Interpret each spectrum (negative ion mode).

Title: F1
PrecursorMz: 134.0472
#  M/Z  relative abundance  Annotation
1  65.014  17.3  C3HN2- (C2H3N3 lost)
2  66.010  5.9
3  92.025  100.0  C4H2N3- (CH2N2 lost)
4  107.036  19.6  C4H3N4- (HCN lost)
5  134.047  57.0  precursor
END
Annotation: The ion is C5H4N5-. This scan alone may not settle the call. Retention time: 4.9 min. Collision energy 57.

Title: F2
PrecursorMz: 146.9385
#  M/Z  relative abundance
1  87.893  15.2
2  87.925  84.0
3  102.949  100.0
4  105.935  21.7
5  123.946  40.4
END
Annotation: Probably not a sample metabolite as such: iron adduct ion, FeC2H3O4-. Retention time: 5.0 min. Collision energy 57.

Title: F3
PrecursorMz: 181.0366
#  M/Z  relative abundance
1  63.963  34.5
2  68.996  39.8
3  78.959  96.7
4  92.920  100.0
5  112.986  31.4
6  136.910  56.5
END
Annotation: Reads as inorganic or metal-containing ion. Retention time: 4.9 min. Collision energy 57.

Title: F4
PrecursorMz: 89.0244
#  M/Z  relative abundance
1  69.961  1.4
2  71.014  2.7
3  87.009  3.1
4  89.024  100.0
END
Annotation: C3H5O3-; most likely C3H6O3 as [M-H]-. No structure assigned. Retention time: 4.8 min. Collision energy 57.

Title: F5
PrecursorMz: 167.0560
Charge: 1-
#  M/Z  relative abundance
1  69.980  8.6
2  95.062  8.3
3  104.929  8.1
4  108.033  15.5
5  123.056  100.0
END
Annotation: No formula scored well. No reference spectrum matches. Retention time: 4.9 min. Collision energy 57.

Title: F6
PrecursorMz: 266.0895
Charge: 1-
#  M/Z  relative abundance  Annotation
1  92.025  5.8  C4H2N3-
2  107.036  12.6  C4H3N4-
3  134.047  100.0  C5H4N5- deprotonated adenine
4  266.089  11.6  precursor
END
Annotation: Likely Adenosine, Nc1ncnc2c1ncn2C1OC(CO)C(O)C1O (C10H13N5O4, [M-H]-). Retention time: 4.8 min. Collision energy 57.
Ranked candidates for C10H13N5O4 [M-H]-: Adenosine, Nc1ncnc2c1ncn2C1OC(CO)C(O)C1O, p=78% | something else, p=22%

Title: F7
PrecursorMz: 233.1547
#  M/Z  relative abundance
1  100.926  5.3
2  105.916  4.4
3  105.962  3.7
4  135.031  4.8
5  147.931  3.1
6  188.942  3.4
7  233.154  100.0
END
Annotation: Ion formula probably C15H21O2-. Retention time: 5.0 min. Collision energy 57.

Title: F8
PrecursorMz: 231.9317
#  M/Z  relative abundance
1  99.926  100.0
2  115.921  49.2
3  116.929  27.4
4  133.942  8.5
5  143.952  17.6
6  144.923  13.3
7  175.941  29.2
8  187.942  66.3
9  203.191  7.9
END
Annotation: Reads as inorganic or metal-containing ion. Retention time: 4.9 min. Collision energy 57.

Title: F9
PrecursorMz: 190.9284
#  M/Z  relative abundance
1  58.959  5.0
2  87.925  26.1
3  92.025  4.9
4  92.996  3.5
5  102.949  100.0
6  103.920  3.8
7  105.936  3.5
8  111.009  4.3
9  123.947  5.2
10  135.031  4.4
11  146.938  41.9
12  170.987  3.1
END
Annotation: Reads as inorganic or metal-containing ion. Retention time: 4.9 min. Collision energy 57.

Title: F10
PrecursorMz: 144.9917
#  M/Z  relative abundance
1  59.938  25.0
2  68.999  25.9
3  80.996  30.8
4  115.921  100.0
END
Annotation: Ion formula probably C3HF4O2-. This scan alone may not settle the call. Much of the strong signal is not assigned to this ion. Retention time: 5.0 min. Collision energy 57.

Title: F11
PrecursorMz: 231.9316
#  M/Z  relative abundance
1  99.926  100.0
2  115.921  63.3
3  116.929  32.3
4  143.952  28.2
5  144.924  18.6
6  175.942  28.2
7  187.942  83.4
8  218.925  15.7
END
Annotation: Reads as inorganic or metal-containing ion. Retention time: 4.8 min. Collision energy 57.

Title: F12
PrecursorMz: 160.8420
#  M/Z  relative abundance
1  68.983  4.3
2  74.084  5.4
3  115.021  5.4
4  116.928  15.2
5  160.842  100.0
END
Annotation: Reads as inorganic or metal-containing ion. This scan alone may not settle the call. Retention time: 4.9 min. Collision energy 57.

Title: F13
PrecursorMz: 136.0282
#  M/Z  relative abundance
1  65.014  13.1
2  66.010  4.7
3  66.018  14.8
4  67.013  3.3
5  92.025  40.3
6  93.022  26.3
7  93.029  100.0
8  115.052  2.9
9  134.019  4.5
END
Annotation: No formula scored well. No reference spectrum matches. The spectrum may be mixed. Retention time: 4.8 min. Collision energy 57.

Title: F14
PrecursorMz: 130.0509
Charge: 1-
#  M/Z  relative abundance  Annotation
1  61.988  2.9
2  88.040  100.0  C3H6NO2- (C2H2O lost)
3  99.926  2.4
4  130.051  4.8  precursor
END
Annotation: C5H8NO3-; most likely C5H9NO3 as [M-H]-. No structure assigned. Retention time: 4.8 min. Collision energy 57.
Ranked candidates for C5H9NO3 [M-H]-: N-acetylalanine, CC(=O)NC(C)C(=O)O, p=38% | 2-(1-hydroxyethenylamino)propanoic acid, C=C(O)NC(C)C(=O)O, p=19% | N-Acetyl-beta-alanine, CC(=O)NCCC(=O)O, p=10% | something else, p=33%

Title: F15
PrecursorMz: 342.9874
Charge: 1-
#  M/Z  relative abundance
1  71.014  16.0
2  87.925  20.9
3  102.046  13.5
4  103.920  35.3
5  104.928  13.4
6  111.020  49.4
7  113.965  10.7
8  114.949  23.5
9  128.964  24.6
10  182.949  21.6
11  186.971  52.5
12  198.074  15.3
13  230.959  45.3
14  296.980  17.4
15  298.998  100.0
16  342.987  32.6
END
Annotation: Reads as inorganic or metal-containing ion. Retention time: 4.9 min. Collision energy 57.

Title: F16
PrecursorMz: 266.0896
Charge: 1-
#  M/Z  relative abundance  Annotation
1  92.025  5.7  C4H2N3-
2  107.036  10.8  C4H3N4-
3  134.047  100.0  C5H4N5- deprotonated adenine
4  266.089  11.6  precursor
END
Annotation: Likely Adenosine, Nc1ncnc2c1ncn2C1OC(CO)C(O)C1O (C10H13N5O4, [M-H]-). Retention time: 4.9 min. Collision energy 57.
Ranked candidates for C10H13N5O4 [M-H]-: Adenosine, Nc1ncnc2c1ncn2C1OC(CO)C(O)C1O, p=78% | something else, p=22%

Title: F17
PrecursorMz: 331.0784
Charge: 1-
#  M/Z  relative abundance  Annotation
1  54.935  2.9
2  68.059  2.9
3  87.009  100.0  C3H3O3-
4  105.059  2.7
5  302.693  2.8
6  317.273  3.4
END
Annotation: Ion formula probably C12H15N2O9-. This scan alone may not settle the call. Retention time: 5.0 min. Collision energy 57.

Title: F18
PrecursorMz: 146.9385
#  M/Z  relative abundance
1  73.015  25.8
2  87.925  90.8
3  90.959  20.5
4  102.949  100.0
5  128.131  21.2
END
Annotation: Reads as inorganic or metal-containing ion. Retention time: 4.9 min. Collision energy 57.

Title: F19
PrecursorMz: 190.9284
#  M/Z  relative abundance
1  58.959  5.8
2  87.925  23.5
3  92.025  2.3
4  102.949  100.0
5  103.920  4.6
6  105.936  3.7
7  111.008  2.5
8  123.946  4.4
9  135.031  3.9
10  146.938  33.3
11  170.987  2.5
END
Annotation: Reads as inorganic or metal-containing ion. Retention time: 5.0 min. Collision energy 57.

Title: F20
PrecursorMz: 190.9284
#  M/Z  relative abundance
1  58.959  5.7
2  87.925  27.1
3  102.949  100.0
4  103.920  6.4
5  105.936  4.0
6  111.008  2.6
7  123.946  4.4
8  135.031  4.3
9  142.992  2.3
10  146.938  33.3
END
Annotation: Reads as inorganic or metal-containing ion. Retention time: 4.8 min. Collision energy 57.

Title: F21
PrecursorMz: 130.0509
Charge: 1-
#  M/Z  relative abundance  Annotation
1  52.030  8.5
2  54.077  9.5
3  88.040  100.0  C3H6NO2- (C2H2O lost)
4  99.926  13.6
5  121.990  9.9
END
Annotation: C5H8NO3-; most likely C5H9NO3 as [M-H]-. No structure assigned. Retention time: 4.9 min. Collision energy 57.
Ranked candidates for C5H9NO3 [M-H]-: N-acetylalanine, CC(=O)NC(C)C(=O)O, p=38% | 2-(1-hydroxyethenylamino)propanoic acid, C=C(O)NC(C)C(=O)O, p=16% | N-Acetyl-beta-alanine, CC(=O)NCCC(=O)O, p=12% | something else, p=34%

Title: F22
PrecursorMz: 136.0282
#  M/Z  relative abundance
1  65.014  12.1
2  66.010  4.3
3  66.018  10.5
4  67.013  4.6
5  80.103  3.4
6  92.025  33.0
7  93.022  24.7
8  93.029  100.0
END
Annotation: No formula scored well. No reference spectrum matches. The spectrum may be mixed. Retention time: 5.0 min. Collision energy 57.

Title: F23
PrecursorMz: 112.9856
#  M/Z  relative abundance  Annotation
1  68.996  100.0  CF3- (CO2 lost)
2  112.986  3.8  precursor
END
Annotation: Tentatively Trifluoroacetic acid, O=C(O)C(F)(F)F (C2HF3O2, [M-H]-). Likely class: Carboxylic acids and derivatives. This scan alone may not settle the call. Retention time: 5.0 min. Collision energy 57.
Ranked candidates for C2HF3O2 [M-H]-: Trifluoroacetic acid, O=C(O)C(F)(F)F, p=54% | 2,2-difluoro-2-hydroxyacetyl fluoride, O=C(F)C(O)(F)F, p=8% | difluoromethyl carbonofluoridate, O=C(F)OC(F)F, p=3% | something else, p=35%

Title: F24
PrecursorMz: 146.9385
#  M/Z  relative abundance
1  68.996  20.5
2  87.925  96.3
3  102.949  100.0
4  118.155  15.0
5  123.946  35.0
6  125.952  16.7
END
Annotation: Probably not a sample metabolite as such: iron adduct ion, FeC2H3O4-. Retention time: 4.9 min. Collision energy 57.

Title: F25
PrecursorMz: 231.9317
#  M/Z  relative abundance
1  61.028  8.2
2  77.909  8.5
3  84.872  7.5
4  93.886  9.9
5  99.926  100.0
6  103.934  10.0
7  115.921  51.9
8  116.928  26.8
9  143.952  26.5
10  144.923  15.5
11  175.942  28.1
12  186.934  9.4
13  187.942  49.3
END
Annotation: Reads as inorganic or metal-containing ion. Retention time: 5.0 min. Collision energy 57.

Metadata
Species: Homo sapiens
Acquired on: Thermo Q Exactive HF hybrid Orbitrap
This injection: material: A549 cells; strain: A549; time: 4 days; treatment: mock infection (DMEM only); genotype: Human
Study: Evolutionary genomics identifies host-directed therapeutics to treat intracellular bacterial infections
